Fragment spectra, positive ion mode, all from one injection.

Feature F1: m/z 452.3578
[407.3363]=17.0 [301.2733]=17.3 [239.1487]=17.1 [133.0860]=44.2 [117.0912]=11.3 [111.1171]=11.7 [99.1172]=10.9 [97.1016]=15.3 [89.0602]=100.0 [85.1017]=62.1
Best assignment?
Likely formula C23H46O7 ([M+NH4]+, ion C23H50NO7+). Likely class: Carboxylic acids and derivatives. Estimated probability 0.73. It comes off at 343 s.
Fragment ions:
407.3363 C22H47O6+
301.2733 C18H37O3+
239.1487 C10H23O6+
117.0912 C6H13O2+
111.1171 C8H15+
99.1172 C7H15+
97.1016 C7H13+
89.0602 C4H9O2+
85.1017 C6H13+

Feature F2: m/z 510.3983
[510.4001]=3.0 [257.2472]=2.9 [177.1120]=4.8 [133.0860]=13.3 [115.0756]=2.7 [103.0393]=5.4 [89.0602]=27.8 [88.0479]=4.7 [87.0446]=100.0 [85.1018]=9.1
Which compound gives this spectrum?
[M+NH4]+ of C26H52O8; a weak lead is CCCCCCCCCCCCOCCOCCOCCOCCOCCOCCOC(C)=O or something close to it. Estimated probability 0.54. It comes off at 343 s.
Fragment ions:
510.4001 precursor
177.1120 C8H17O4+
103.0393 C4H7O3+
89.0602 C4H9O2+
87.0446 C4H7O2+
85.1018 C6H13+
Structure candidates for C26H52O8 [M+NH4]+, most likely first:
CCCCCCCCCCCCOCCOCCOCCOCCOCCOCCOC(C)=O, p=54%
other, p=46%

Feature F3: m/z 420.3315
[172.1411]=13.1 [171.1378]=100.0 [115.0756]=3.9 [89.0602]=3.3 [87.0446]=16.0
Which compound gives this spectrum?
[M+NH4]+ of C22H42O6, probably Triethylene glycol bis(2-ethylhexanoate), CCCCC(CC)C(=O)OCCOCCOCCOC(=O)C(CC)CCCC. A better scan would help confirm this. Estimated probability 0.74. It comes off at 344 s.
Fragment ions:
171.1378 C10H19O2+ from *CCOC(=O)C(CC)CCCC
87.0446 C4H7O2+
Structure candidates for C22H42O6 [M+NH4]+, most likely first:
Triethylene glycol bis(2-ethylhexanoate), CCCCC(CC)C(=O)OCCOCCOCCOC(=O)C(CC)CCCC, p=74%
other, p=26%

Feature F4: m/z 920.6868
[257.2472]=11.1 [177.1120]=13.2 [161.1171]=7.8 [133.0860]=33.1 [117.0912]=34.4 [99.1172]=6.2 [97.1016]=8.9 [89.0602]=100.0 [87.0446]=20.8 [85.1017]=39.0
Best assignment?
[M+NH4]+ of C46H94O16; a weak lead is CCCCCCCCCCCCCCCCOCCOCCOCCOCCOCCOCCOCCOCCOCCOCCOCCOCCOCCOCCOCCO or something close to it. Likely class: Organooxygen compounds. Estimated probability 0.51. It comes off at 344 s.
Fragment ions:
257.2472 C16H33O2+
177.1120 C8H17O4+
161.1171 C8H17O3+
117.0912 C6H13O2+
99.1172 C7H15+
97.1016 C7H13+
89.0602 C4H9O2+
87.0446 C4H7O2+
85.1017 C6H13+
Structure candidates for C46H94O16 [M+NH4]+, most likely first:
CCCCCCCCCCCCCCCCOCCOCCOCCOCCOCCOCCOCCOCCOCCOCCOCCOCCOCCOCCOCCO, p=37%
other, p=63%

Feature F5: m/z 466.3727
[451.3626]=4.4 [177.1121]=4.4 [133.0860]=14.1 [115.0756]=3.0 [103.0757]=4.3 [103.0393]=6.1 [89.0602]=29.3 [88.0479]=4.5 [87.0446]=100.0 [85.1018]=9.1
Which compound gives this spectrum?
Ion formula probably C24H52NO7+. Estimated probability 0.52. It comes off at 344 s.
Fragment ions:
103.0757 C5H11O2+
103.0393 C4H7O3+
87.0446 C4H7O2+
85.1018 C6H13+
Structure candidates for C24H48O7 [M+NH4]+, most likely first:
CCCCCCCCCCCCCCOCCOCCOCCOCCOCC(=O)O, p=31%
other, p=69%

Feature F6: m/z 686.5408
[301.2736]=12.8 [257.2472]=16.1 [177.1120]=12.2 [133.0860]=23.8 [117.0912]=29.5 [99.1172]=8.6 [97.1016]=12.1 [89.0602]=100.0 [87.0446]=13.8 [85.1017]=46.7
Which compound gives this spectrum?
[M+NH4]+ of C35H72O11; a weak lead is CCCCCCCCCCCCCCCOCCOCCOCCOCCOCCOCCOCCOCCOCCOCCO or something close to it. Likely class: Organooxygen compounds. Estimated probability 0.52. It comes off at 345 s.
Fragment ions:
301.2736 C18H37O3+
257.2472 C16H33O2+
177.1120 C8H17O4+
117.0912 C6H13O2+
99.1172 C7H15+
97.1016 C7H13+
89.0602 C4H9O2+
87.0446 C4H7O2+
85.1017 C6H13+

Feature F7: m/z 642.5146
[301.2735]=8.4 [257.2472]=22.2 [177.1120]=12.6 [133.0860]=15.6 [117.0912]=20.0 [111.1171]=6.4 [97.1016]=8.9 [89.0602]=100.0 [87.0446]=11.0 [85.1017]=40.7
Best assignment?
Likely formula C33H68O10 ([M+NH4]+, ion C33H72NO10+). Likely class: Organooxygen compounds. Estimated probability 1.00. It comes off at 345 s.
Fragment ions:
301.2735 C18H37O3+
257.2472 C16H33O2+
177.1120 C8H17O4+
117.0912 C6H13O2+
111.1171 C8H15+
97.1016 C7H13+
89.0602 C4H9O2+
87.0446 C4H7O2+
85.1017 C6H13+
Structure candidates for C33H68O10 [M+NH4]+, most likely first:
CCCCCCCCCCCCOCCOCCOCCOCCOCCOCCOCCOCCOCCOC(C)C, p=17%
other, p=83%

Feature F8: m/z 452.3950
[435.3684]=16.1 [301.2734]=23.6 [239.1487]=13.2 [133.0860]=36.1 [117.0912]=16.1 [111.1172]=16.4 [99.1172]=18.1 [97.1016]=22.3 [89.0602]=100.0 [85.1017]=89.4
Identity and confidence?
[M+NH4]+ of C24H50O6; a weak lead is CCCCCCCCCCCCCCOCCOCCOCCOCCOCCO or something close to it. Likely class: Organooxygen compounds. Estimated probability 0.52. It comes off at 345 s.
Fragment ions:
435.3684 C24H51O6+
239.1487 C10H23O6+
117.0912 C6H13O2+
111.1172 C8H15+
99.1172 C7H15+
97.1016 C7H13+
85.1017 C6H13+

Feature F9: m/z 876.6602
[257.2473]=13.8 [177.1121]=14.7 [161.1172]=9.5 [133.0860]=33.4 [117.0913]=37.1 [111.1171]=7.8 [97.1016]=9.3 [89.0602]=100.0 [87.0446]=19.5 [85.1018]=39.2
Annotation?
[M+NH4]+ of C44H90O15; a weak lead is CCCCCCCCCCCCCCCCOCCOCCOCCOCCOCCOCCOCCOCCOCCOCCOCCOCCOCCOCCO or something close to it. Likely class: Organooxygen compounds. Estimated probability 0.52. It comes off at 345 s.
Fragment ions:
257.2473 C16H33O2+
177.1121 C8H17O4+
161.1172 C8H17O3+
117.0913 C6H13O2+
111.1171 C8H15+
97.1016 C7H13+
89.0602 C4H9O2+
87.0446 C4H7O2+
85.1018 C6H13+
Structure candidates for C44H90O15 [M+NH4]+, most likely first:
CCCCCCCCCCCCCCCCOCCOCCOCCOCCOCCOCCOCCOCCOCCOCCOCCOCCOCCOCCO, p=43%
other, p=57%

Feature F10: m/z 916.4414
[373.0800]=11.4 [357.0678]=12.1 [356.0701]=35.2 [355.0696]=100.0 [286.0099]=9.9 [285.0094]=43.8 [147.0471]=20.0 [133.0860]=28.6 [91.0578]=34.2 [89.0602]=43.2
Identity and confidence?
By mass alone: 89.0602 C4H9O2+. Formula: undetermined. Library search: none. It comes off at 346 s.

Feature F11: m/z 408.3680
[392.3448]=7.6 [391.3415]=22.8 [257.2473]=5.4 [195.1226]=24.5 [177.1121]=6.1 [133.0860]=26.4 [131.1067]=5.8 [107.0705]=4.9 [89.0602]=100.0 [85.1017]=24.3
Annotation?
[M+NH4]+ of C22H46O5; a weak lead is 2-[2-[2-(2-tetradecoxyethoxy)ethoxy]ethoxy]ethanol, CCCCCCCCCCCCCCOCCOCCOCCOCCO or something close to it. Likely class: Organooxygen compounds. Estimated probability 0.69. It comes off at 346 s.
Fragment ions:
391.3415 C22H47O5+
195.1226 C8H19O5+
131.1067 C7H15O2+
107.0705 C4H11O3+
85.1017 C6H13+
Structure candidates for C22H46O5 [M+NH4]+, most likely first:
2-[2-[2-(2-tetradecoxyethoxy)ethoxy]ethoxy]ethanol, CCCCCCCCCCCCCCOCCOCCOCCOCCO, p=69%
other, p=31%

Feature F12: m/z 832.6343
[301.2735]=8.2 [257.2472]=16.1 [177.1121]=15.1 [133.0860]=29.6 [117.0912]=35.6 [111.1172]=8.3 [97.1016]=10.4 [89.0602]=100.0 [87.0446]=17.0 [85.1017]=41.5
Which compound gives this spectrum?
[M+NH4]+ of C42H86O14; a weak lead is CCCCCCCCCCCCCCCCOCCOCCOCCOCCOCCOCCOCCOCCOCCOCCOCCOCCOCCO or something close to it. Likely class: Organooxygen compounds. Estimated probability 0.52. It comes off at 346 s.
Fragment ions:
301.2735 C18H37O3+
257.2472 C16H33O2+
177.1121 C8H17O4+
117.0912 C6H13O2+
111.1172 C8H15+
97.1016 C7H13+
89.0602 C4H9O2+
87.0446 C4H7O2+
85.1017 C6H13+

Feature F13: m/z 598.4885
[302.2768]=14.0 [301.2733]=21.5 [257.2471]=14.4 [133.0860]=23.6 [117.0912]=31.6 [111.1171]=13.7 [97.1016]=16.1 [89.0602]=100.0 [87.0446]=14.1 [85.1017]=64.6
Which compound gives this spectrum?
Likely formula C31H64O9 ([M+NH4]+, ion C31H68NO9+). Likely class: Organooxygen compounds. Estimated probability 0.98. It comes off at 346 s.
Fragment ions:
301.2733 C18H37O3+
257.2471 C16H33O2+
117.0912 C6H13O2+
111.1171 C8H15+
97.1016 C7H13+
87.0446 C4H7O2+
85.1017 C6H13+
Structure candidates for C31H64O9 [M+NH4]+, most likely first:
CCCCCCCCCCCCOCCOCCOCCOCCOCCOCCOCCOCCOC(C)C, p=9%
CCCCCCCCCCCCOCC(C)OCC(C)OCC(C)OCCOCCOCCOCCOCCO, p=4%
other, p=87%

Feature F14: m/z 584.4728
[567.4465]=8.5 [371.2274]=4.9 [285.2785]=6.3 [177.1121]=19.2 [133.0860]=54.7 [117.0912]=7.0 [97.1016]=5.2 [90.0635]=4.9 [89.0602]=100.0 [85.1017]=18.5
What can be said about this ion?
[M+NH4]+ of C30H62O9; a weak lead is CCCCCCCCCCCCCCOCCOCCOCCOCCOCCOCCOCCOCCO or something close to it. Likely class: Organooxygen compounds. Estimated probability 0.65. It comes off at 347 s.
Fragment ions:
567.4465 C30H63O9+
371.2274 C16H35O9+
285.2785 C18H37O2+
177.1121 C8H17O4+
117.0912 C6H13O2+
97.1016 C7H13+
89.0602 C4H9O2+
85.1017 C6H13+
Structure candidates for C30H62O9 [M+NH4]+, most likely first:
CCCCCCCCCCCCCCOCCOCCOCCOCCOCCOCCOCCOCCO, p=65%
other, p=35%

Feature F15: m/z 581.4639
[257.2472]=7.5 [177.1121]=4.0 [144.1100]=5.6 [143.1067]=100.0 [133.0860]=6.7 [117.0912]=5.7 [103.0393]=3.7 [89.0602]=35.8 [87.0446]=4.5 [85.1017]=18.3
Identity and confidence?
[M+H]+ of C31H64O9; a weak lead is CCCCCCCCCCCCCCCOCCOCCOCCOCCOCCOCCOCCOCCO or something close to it. Likely class: Organooxygen compounds. Estimated probability 0.51. It comes off at 347 s.
Fragment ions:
257.2472 C16H33O2+
143.1067 C8H15O2+
117.0912 C6H13O2+
87.0446 C4H7O2+
85.1017 C6H13+

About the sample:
Listed for the study as a whole: Homo sapiens, environmental samples
Mass spectrometer: Orbitrap (Q-Exactive)
Study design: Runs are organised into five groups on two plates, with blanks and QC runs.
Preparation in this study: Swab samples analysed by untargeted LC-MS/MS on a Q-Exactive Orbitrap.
This injection: material: swab
MassIVE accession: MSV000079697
